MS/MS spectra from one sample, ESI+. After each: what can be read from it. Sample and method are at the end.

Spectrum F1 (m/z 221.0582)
peak_list = [(93.0373, 86), (107.0589, 107), (108.0672, 673, "C6H8N2+•"), (120.0813, 81, "C8H10N+"), (133.0621, 90), (146.0714, 89, "C8H8N3+ (C2H2ClN lost)"), (149.0218, 659), (157.9720, 83), (162.8281, 87), (164.1192, 83), (169.0626, 88), (170.0734, 123), (175.1176, 84), (185.0813, 999, "C10H9N4+ (HCl lost)"), (186.0892, 834, "C10H10N4+•"), (186.1237, 94), (187.0917, 492), (221.0569, 357, "precursor")]
ID: Likely formula C10H9ClN4 ([M+H]+, ion C10H10ClN4+). This scan alone may not settle the call. Eluted at 34 s.

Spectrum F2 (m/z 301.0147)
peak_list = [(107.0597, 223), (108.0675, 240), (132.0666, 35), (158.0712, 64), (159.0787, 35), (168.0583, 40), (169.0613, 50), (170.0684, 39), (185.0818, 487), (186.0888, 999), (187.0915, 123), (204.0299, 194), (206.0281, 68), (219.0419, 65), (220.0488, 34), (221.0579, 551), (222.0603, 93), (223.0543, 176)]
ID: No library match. Candidate ion formulas, none certain: C10H10ClN4O3S+ (71% of fragment height). Precursor loses SO3 to 221.0579. Eluted at 35 s.

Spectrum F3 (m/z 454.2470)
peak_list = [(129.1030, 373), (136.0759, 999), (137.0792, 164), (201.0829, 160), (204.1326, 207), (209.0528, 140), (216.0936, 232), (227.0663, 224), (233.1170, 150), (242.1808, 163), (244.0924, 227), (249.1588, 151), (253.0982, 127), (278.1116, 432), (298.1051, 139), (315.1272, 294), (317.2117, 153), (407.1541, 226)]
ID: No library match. No formula scored well. Fragments with one fitting formula: 136.0759 C8H10NO+. Eluted at 174 s.

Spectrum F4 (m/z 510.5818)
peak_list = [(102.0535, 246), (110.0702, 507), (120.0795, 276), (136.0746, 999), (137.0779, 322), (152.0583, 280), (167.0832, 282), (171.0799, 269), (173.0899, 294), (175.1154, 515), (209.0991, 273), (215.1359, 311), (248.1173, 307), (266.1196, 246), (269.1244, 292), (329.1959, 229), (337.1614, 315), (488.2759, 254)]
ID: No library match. No formula scored well. Fragments with one fitting formula: 120.0795 C8H10N+, 110.0702 C5H8N3+. Eluted at 186 s.

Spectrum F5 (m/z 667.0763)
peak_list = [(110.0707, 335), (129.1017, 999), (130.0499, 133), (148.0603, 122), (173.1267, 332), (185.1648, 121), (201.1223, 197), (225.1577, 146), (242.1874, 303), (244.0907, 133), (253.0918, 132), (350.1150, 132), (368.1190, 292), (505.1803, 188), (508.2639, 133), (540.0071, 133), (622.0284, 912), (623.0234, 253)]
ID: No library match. No formula scored well. Fragments with one fitting formula: 130.0499 C5H8NO3+, 110.0707 C5H8N3+. Eluted at 188 s.

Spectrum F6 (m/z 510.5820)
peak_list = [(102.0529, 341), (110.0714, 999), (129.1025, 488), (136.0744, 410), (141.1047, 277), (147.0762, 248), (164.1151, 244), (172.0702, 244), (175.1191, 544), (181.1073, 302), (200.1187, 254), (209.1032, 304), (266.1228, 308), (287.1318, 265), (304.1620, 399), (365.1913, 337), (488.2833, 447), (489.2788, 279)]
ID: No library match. No formula scored well. Fragments with one fitting formula: 172.0702 C6H10N3O3+. Eluted at 193 s.

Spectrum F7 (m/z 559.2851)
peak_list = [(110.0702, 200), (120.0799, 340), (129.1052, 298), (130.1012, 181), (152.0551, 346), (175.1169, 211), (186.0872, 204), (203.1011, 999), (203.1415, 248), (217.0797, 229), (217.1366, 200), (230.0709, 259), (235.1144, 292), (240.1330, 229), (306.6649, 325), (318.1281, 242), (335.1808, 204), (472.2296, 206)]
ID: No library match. No formula scored well. Fragments with one fitting formula: 120.0799 C8H10N+, 110.0702 C5H8N3+. Eluted at 194 s.

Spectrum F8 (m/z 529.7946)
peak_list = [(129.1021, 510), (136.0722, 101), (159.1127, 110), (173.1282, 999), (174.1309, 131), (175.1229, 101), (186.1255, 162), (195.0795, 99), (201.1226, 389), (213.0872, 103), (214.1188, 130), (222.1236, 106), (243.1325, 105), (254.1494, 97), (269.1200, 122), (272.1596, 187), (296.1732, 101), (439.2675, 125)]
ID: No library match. No formula scored well. Eluted at 198 s.

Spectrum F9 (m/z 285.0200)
peak_list = [(92.0501, 140, "C6H6N+ (*c1ccc(N)cc1)"), (93.0539, 36), (108.0441, 933, "C6H6NO+"), (109.0474, 58), (130.0169, 133, "C4H5ClN3+ (*Nc1ccc(Cl)nn1)"), (131.0166, 27), (132.0142, 37), (156.0111, 999, "C6H6NO2S+ (*S(=O)(=O)c1ccc(N)cc1)"), (157.0142, 81), (158.0071, 37), (184.0751, 25), (285.0204, 24, "precursor")]
ID: [M+H]+ of C10H9ClN4O2S, probably Sulfachloropyridazine, Nc1ccc(S(=O)(=O)Nc2ccc(Cl)nn2)cc1. Class: Benzene and substituted derivatives. Eluted at 203 s.
Possible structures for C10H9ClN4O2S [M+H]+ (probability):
- Sulfachloropyridazine, Nc1ccc(S(=O)(=O)Nc2ccc(Cl)nn2)cc1 0.77
- Sulfaclozine, Nc1ccc(S(=O)(=O)Nc2cncc(Cl)n2)cc1 0.04
- not listed 0.19

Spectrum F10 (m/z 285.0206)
peak_list = [(92.0487, 192, "C6H6N+ (*c1ccc(N)cc1)"), (93.0516, 20), (108.0441, 999, "C6H6NO+"), (109.0477, 90), (130.0163, 150, "C4H5ClN3+ (*Nc1ccc(Cl)nn1)"), (131.0188, 21), (132.0125, 50), (156.0109, 895, "C6H6NO2S+ (*S(=O)(=O)c1ccc(N)cc1)"), (157.0129, 62), (158.0080, 43), (184.0758, 30)]
ID: [M+H]+ of C10H9ClN4O2S, probably Sulfachloropyridazine, Nc1ccc(S(=O)(=O)Nc2ccc(Cl)nn2)cc1. Class: Benzene and substituted derivatives. Eluted at 204 s.
Possible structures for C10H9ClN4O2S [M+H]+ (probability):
- Sulfachloropyridazine, Nc1ccc(S(=O)(=O)Nc2ccc(Cl)nn2)cc1 0.78
- Sulfaclozine, Nc1ccc(S(=O)(=O)Nc2cncc(Cl)n2)cc1 0.04
- not listed 0.18

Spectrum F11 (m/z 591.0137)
peak_list = [(102.0541, 61, "C4H8NO2+"), (129.0635, 44), (129.1023, 102), (134.0471, 48, "C4H9ClN3+"), (136.0771, 89), (144.0692, 59), (156.0106, 60), (226.1143, 52), (240.0953, 54), (245.1695, 54), (307.0024, 999), (308.0005, 132), (308.9967, 442), (309.9981, 74), (325.0136, 88), (327.0096, 68), (457.4793, 45), (487.1274, 56)]
ID: Composition C20H18Cl2N8NaO4S2+; not identified further. This scan alone may not settle the call. Eluted at 207 s.

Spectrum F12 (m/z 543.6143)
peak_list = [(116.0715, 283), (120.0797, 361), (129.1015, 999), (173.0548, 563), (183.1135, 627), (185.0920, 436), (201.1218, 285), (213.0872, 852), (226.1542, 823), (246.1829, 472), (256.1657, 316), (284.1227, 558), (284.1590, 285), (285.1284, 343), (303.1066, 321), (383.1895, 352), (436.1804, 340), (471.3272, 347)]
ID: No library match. No formula scored well. Fragments with one fitting formula: 173.0548 C6H9N2O4+, 120.0797 C8H10N+. Eluted at 207 s.

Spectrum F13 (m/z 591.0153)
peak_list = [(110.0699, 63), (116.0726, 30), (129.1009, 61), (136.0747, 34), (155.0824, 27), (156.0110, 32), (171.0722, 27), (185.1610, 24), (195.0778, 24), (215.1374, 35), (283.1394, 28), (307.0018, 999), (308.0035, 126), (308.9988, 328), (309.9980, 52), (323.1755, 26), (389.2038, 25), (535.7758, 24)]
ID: Composition C20H18Cl2N8NaO4S2+; not identified further. Eluted at 212 s.

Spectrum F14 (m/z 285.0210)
peak_list = [(92.0487, 195, "C6H6N+ (*c1ccc(N)cc1)"), (93.0531, 22), (108.0444, 999, "C6H6NO+"), (109.0471, 62), (130.0162, 169, "C4H5ClN3+ (*Nc1ccc(Cl)nn1)"), (132.0129, 43), (156.0110, 853, "C6H6NO2S+ (*S(=O)(=O)c1ccc(N)cc1)"), (157.0137, 62), (158.0075, 35)]
ID: [M+H]+ of C10H9ClN4O2S, probably Sulfachloropyridazine, Nc1ccc(S(=O)(=O)Nc2ccc(Cl)nn2)cc1. Eluted at 214 s.
Possible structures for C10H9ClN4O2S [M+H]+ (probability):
- Sulfachloropyridazine, Nc1ccc(S(=O)(=O)Nc2ccc(Cl)nn2)cc1 0.78
- Sulfaclozine, Nc1ccc(S(=O)(=O)Nc2cncc(Cl)n2)cc1 0.04
- not listed 0.18

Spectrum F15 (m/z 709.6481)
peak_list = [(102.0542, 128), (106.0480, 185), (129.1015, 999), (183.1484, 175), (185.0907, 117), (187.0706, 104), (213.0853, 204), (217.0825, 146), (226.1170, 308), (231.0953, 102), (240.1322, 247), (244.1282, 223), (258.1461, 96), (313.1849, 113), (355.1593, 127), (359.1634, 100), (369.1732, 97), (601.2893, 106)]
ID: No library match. No formula scored well. Fragments with one fitting formula: 102.0542 C4H8NO2+. Eluted at 223 s.

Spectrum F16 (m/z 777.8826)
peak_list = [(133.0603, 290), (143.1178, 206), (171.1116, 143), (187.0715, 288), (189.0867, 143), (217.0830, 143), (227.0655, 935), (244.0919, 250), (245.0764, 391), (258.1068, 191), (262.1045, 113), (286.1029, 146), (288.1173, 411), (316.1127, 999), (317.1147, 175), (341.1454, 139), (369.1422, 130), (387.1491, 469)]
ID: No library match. No formula scored well. Fragments with one fitting formula: 143.1178 C7H15N2O+. Eluted at 225 s.

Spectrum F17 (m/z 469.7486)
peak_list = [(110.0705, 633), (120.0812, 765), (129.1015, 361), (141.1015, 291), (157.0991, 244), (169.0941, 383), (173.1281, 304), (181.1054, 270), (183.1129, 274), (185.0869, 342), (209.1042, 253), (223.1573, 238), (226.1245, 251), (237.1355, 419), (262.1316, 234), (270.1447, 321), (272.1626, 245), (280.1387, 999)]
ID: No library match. No formula scored well. Fragments with one fitting formula: 120.0812 C8H10N+, 110.0705 C5H8N3+. Eluted at 238 s.

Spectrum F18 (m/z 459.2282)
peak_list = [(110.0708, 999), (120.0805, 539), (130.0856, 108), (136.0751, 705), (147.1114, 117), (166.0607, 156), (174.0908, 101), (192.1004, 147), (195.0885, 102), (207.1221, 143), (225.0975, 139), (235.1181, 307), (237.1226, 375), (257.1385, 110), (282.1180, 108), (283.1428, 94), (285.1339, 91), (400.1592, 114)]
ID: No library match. No formula scored well. Fragments with one fitting formula: 147.1114 C6H15N2O2+, 120.0805 C8H10N+. Eluted at 249 s.

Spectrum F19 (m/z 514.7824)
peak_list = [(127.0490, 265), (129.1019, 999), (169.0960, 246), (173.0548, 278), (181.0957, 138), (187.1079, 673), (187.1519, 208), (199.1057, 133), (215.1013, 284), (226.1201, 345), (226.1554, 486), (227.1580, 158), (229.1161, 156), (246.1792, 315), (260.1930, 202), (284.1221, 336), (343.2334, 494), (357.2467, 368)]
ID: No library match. No formula scored well. Fragments with one fitting formula: 173.0548 C6H9N2O4+, 127.0490 C5H7N2O2+. Eluted at 253 s.

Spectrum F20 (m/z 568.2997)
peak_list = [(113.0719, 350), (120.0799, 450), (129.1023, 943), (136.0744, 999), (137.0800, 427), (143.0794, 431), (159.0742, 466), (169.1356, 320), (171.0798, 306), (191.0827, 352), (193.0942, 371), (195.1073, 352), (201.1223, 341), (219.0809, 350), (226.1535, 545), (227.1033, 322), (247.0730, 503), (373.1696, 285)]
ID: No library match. No formula scored well. Fragments with one fitting formula: 120.0799 C8H10N+. Eluted at 254 s.

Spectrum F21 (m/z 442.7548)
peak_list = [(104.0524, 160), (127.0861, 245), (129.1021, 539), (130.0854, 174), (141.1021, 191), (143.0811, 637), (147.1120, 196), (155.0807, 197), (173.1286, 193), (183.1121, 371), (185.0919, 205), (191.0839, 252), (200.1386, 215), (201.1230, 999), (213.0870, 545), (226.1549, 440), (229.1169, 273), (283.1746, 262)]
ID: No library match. No formula scored well. Fragments with one fitting formula: 147.1120 C6H15N2O2+, 143.0811 C6H11N2O2+, 141.1021 C7H13N2O+. Eluted at 265 s.

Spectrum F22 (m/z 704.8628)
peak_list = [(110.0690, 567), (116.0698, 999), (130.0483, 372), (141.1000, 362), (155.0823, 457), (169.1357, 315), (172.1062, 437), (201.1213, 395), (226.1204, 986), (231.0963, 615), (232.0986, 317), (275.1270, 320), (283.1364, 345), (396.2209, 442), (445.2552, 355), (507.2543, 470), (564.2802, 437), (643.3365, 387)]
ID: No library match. No formula scored well. Fragments with one fitting formula: 116.0698 C5H10NO2+. Eluted at 268 s.

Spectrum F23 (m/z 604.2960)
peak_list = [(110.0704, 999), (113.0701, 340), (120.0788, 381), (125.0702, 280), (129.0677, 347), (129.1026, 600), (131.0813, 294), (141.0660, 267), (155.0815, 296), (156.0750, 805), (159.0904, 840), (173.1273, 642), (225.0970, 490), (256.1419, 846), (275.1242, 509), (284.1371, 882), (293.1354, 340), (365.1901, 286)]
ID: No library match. No formula scored well. Fragments with one fitting formula: 159.0904 C10H11N2+, 113.0701 C5H9N2O+, 110.0704 C5H8N3+. Eluted at 270 s.

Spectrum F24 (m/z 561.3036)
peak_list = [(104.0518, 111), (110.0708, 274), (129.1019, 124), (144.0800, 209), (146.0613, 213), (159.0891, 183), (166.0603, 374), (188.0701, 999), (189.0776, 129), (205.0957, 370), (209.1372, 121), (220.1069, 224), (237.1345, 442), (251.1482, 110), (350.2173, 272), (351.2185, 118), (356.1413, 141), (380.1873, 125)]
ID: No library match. No formula scored well. Fragments with one fitting formula: 144.0800 C10H10N+. Eluted at 275 s.

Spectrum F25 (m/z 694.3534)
peak_list = [(129.1012, 873), (155.0809, 999, "C7H11N2O2+"), (212.1024, 579, "C9H14N3O3+"), (213.0842, 489), (226.1528, 773, "C9H18N6O+•"), (237.1222, 411, "C12H17N2O3+"), (254.1512, 834), (259.1423, 316, "C15H19N2O2+"), (283.1743, 979), (311.1715, 516), (325.1856, 432), (359.1704, 539), (430.2433, 762), (458.2344, 992, "C18H32N7O7+"), (490.2651, 377, "C24H36N5O6+"), (491.2697, 459), (511.2568, 313, "C32H35N2O4+"), (694.3476, 483, "precursor")]
ID: Likely formula C35H47N7O8 ([M+H]+, ion C35H48N7O8+). Eluted at 278 s.
Possible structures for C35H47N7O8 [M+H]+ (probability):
- CC(NC(=O)C(NC(=O)CNC(=O)C1CCCN1C(=O)CNC(=O)C(N)Cc1ccccc1)C(C)C)C(=O)NC(Cc1ccccc1)C(=O)O (in silico) 0.22
- not listed 0.78

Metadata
Species: Homo sapiens
Instrument: maXis
Material: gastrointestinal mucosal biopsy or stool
Method: aqueous extract, maXis
Data set: Human dataset
Tags: Human, Gastrointestinal tract
MassIVE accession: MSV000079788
